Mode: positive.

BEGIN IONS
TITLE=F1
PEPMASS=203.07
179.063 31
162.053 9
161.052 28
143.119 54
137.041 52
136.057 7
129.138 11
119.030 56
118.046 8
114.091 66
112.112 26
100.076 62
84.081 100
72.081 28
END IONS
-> By mass alone: 114.091 C6H12NO+, 100.076 C5H10NO+, 84.081 C5H10N+, 72.081 C4H10N+. Commonly read as 84.081 (lysine or pipecolate immonium), though other structures fit. Formula: undetermined. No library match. RT 10.2 min.

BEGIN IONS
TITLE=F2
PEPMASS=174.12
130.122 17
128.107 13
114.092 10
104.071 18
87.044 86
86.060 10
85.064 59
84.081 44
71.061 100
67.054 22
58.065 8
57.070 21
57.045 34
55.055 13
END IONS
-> Formula: undetermined. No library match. RT 10.2 min.

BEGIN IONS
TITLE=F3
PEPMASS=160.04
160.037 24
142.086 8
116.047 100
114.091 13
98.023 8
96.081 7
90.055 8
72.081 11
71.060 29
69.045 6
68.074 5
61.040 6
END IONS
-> By mass alone: 71.060 C3H7N2+, 69.045 C3H5N2+. Formula: undetermined. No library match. RT 10.1 min.

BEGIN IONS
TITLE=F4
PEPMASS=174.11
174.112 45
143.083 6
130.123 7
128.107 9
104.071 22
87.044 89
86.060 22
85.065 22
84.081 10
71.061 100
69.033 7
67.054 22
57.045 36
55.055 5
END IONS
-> By mass alone: 104.071 C4H10NO2+. Formula: undetermined. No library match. RT 10.1 min.

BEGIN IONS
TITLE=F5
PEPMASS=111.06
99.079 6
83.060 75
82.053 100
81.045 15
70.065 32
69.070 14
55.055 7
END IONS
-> Formula: undetermined. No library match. RT 10.2 min.

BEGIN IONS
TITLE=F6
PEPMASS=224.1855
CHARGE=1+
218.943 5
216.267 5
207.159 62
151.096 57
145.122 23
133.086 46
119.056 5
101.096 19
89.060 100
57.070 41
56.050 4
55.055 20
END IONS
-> Formula: undetermined. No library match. RT 10.2 min.

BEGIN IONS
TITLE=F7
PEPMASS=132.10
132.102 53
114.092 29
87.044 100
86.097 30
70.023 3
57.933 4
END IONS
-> Formula: undetermined. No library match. RT 10.2 min.

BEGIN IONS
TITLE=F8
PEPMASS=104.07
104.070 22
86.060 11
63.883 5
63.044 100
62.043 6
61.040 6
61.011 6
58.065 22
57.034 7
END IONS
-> By mass alone: 86.060 C4H8NO+, 63.044 C2H7O2+, 58.065 C3H8N+. Formula: undetermined. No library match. RT 10.1 min.

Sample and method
Species: Homo sapiens
Instrument: Q Exactive
Extract: chloroform/methanol/water (1:3:1)
Clinical group: resistant hypertension patients
Material: urine
Smoking: ExSmoker
Method: pHILIC, Q Exactive, positive mode MS/MS
Title: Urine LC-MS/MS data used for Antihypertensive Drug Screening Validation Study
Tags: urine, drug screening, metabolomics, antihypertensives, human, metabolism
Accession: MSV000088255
